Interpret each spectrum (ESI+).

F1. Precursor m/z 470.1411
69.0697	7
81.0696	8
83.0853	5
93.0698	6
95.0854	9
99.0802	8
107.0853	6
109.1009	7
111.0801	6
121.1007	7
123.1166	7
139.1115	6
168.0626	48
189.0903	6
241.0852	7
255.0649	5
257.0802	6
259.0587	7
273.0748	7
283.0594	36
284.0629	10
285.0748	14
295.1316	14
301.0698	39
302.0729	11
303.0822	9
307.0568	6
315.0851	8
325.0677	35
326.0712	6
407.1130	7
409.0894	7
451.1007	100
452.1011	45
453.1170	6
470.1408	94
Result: Fragments with one fitting formula: 109.1009 C8H13+, 99.0802 C6H11O+, 95.0854 C7H11+, 81.0696 C6H9+, 69.0697 C5H9+. Elutes at 287 s.

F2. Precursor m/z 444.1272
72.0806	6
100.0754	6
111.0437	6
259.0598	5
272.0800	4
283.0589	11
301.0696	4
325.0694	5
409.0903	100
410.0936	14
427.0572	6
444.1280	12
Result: Neutral losses: H2O + NH3 to 409.0903. Ion C22H22NO9+, likely [M+NH4]+ of C22H18O9; structure open. Elutes at 288 s.

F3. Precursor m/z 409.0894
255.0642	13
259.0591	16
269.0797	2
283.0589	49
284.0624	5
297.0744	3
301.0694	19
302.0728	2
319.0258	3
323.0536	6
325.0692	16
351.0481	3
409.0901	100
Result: Ion formula probably C22H17O8+. This ion alone may not settle the call. Elutes at 289 s.

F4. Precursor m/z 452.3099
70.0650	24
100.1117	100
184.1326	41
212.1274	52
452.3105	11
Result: Ion C24H42N3O5+, likely [M+H]+ of C24H41N3O5; structure open. Likely class: Peptidomimetics. Elutes at 289 s.

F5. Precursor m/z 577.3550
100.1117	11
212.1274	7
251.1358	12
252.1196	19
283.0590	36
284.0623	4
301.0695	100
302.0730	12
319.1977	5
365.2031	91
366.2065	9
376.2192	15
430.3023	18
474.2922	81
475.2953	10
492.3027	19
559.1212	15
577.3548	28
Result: Ion C28H50N4NaO7+, likely [M+Na]+ of C28H50N4O7; structure open. Elutes at 290 s.

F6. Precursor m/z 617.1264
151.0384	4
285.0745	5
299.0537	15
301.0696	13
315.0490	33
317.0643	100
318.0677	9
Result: Ion formula probably C30H26NaO13+. This ion alone may not settle the call. Elutes at 291 s.

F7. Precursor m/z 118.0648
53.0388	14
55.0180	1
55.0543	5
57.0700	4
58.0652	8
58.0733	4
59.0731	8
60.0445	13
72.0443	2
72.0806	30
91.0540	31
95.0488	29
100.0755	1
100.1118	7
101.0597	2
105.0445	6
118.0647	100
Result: Neutral losses: HCN to 91.0540. Ion formula probably C8H8N+. Elutes at 292 s.

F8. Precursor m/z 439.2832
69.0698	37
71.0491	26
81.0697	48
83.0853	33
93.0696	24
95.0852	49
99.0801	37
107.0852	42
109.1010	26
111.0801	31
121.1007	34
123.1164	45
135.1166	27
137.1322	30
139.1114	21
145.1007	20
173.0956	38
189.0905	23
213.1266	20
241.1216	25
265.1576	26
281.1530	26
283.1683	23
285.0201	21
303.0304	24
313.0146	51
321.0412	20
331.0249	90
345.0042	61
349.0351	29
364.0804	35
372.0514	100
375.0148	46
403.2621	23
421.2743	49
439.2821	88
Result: Neutral losses: 2 H2O to 403.2621. Ion formula probably C28H39O4+. Elutes at 292 s.

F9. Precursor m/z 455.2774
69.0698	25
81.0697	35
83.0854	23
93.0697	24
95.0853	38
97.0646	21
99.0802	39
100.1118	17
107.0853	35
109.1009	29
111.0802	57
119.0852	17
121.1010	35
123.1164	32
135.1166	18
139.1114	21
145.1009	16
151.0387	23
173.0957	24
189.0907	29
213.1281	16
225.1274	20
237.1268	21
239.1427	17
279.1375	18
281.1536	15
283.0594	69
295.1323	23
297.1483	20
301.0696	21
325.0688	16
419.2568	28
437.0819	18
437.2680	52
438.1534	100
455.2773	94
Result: Neutral losses: H2O to 437.2680, 2 H2O to 419.2568. Composition C28H39O5+; not identified further. Elutes at 293 s.

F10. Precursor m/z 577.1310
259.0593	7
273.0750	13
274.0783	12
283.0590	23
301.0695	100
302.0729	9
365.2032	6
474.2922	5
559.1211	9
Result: Ion C30H25O12+, likely [M+H]+ of C30H24O12; structure open. Elutes at 295 s.

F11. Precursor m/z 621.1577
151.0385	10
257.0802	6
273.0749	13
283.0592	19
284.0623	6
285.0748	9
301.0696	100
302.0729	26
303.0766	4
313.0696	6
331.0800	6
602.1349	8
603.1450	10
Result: Ion C32H29O13+, likely [M+H]+ of C32H28O13; structure open. Elutes at 296 s.

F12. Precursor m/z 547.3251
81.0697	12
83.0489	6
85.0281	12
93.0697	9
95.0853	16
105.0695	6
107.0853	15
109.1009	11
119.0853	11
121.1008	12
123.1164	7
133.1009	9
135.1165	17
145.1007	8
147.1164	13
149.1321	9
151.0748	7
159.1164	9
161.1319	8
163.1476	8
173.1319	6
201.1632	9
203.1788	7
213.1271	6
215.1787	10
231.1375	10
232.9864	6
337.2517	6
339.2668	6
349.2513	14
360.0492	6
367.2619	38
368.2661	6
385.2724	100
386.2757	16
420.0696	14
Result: Neutral losses: C6H10O5 to 385.2724, C6H12O6 to 367.2619. Ion C31H47O8+, likely [M+H]+ of C31H46O8; structure open. Elutes at 296 s.

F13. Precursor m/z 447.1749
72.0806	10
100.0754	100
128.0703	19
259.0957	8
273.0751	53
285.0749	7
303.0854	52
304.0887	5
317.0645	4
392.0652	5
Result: Ion formula probably C22H27N2O8+. Elutes at 298 s.

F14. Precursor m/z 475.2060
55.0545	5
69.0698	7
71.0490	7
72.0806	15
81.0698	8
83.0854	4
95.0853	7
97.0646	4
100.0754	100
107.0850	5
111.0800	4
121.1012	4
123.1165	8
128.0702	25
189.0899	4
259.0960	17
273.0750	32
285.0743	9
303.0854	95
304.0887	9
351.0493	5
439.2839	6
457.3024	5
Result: Ion formula probably C24H31N2O8+. A better scan would help confirm this. Elutes at 298 s.

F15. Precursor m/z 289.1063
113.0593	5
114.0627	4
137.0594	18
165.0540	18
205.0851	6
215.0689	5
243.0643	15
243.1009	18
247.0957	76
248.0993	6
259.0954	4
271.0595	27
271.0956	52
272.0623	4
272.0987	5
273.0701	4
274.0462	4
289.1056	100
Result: Neutral losses: H2O to 271.0956, C2H2O to 247.0957, CH2O2 to 243.1009, C2H6O to 243.0643. Ion C16H17O5+, likely [M+H]+ of C16H16O5; structure open. Elutes at 299 s.
Possible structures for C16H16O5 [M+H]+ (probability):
  0.17 Torosachrysone, COc1cc(O)c2c(O)c3c(cc2c1)CC(C)(O)CC3=O
  0.11 Astropaquinone A, COc1cc(OC)c2c(c1)C(=O)C(C)=C(CC(C)=O)C2=O
  0.10 COc1cc(O)c2c(O)c(C(C)=O)c(CC(C)=O)cc2c1
  0.08 COc1cc(O)cc2cc3c(c(O)c12)C(=O)CC(C)(O)C3
  0.54 other

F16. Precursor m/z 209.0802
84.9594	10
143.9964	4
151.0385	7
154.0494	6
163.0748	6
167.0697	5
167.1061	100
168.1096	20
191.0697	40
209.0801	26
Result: Neutral losses: H2O to 191.0697. Ion formula probably C11H13O4+. Some main peaks are unassigned, so the spectrum may be mixed. Elutes at 300 s.

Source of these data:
Source: Alternaria
MS platform: Q Exactive
Preparation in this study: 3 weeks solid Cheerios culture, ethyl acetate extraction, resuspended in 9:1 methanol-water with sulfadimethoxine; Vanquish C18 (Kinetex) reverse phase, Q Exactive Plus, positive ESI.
Material: fungal culture extract
Time: 3 weeks
Method: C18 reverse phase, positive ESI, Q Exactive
Extract: ethyl acetate
Title: Chemical and Genetic Fungal Diversity
Accession: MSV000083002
